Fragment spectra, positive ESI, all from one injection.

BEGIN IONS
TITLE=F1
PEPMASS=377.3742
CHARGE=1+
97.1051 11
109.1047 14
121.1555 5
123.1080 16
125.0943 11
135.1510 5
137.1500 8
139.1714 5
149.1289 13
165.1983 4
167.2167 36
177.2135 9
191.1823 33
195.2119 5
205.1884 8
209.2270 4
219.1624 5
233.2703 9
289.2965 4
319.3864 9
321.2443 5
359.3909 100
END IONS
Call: Best ion formula, uncertain: C26H49O+. A better scan would help confirm this. Some main peaks are unassigned, so the spectrum may be mixed. tR 2911 s.

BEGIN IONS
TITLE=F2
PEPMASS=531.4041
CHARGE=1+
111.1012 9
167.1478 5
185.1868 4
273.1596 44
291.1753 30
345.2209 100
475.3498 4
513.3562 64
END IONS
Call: Best ion formula, uncertain: C30H59O5S+. A better scan would help confirm this. Some main peaks are unassigned, so the spectrum may be mixed. tR 2917 s.

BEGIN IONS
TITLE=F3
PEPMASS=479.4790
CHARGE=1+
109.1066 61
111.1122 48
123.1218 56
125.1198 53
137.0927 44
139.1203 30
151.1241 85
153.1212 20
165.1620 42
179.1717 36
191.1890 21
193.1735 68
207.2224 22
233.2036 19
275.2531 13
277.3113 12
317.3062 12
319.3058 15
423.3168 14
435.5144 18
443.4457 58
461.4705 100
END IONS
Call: Best ion formula, uncertain: C32H63O2+. Some main peaks are unassigned, so the spectrum may be mixed. tR 2914 s.

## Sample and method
Organism or sample type: Homo sapiens
MS platform: LTQ Orbitrap Velos
Sample metadata: material: primary human microvascular endothelial cells; time: 24 h; treatment: mock infection; method: lipidomics, positive mode, HSS T3 column, LTQ Orbitrap Velos; extract: MPLEx chloroform phase (lipids)
Data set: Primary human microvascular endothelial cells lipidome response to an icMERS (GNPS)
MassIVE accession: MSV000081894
